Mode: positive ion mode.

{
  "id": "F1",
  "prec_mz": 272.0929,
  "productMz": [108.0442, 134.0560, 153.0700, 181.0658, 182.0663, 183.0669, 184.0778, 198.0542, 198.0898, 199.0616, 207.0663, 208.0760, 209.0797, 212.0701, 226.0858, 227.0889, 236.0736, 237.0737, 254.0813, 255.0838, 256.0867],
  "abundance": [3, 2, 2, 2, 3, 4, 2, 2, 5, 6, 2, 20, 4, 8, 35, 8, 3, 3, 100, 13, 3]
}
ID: Losses from the precursor: H2O to 254.0813, CH2O2 + H2O to 208.0760. No formula scored well. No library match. Retention 2.5 min.

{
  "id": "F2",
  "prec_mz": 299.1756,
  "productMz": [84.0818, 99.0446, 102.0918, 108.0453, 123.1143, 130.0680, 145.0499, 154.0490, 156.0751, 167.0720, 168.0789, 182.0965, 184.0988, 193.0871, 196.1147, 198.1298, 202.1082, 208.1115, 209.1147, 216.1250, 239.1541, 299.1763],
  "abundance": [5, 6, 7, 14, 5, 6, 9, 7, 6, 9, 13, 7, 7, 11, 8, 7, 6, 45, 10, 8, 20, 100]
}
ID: The ion is C18H23N2O2+. Retention 2.7 min.

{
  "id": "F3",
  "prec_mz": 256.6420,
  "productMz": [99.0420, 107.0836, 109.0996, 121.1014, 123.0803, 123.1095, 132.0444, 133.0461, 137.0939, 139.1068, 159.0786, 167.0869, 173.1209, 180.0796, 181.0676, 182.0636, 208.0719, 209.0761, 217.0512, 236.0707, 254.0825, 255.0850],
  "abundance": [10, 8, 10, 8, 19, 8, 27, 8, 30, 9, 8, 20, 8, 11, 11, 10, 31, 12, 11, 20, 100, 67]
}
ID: No formula scored well. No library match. Retention 3.5 min.

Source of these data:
Acquired on: impact HD
Study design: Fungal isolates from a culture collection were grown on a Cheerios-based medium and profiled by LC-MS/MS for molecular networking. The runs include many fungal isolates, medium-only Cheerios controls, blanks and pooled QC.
Method: LC-MS/MS, Bruker impact HD
Run type: blank
Project: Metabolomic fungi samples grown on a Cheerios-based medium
Tags: Metabolomic, fungi, Microbes, Cheerios
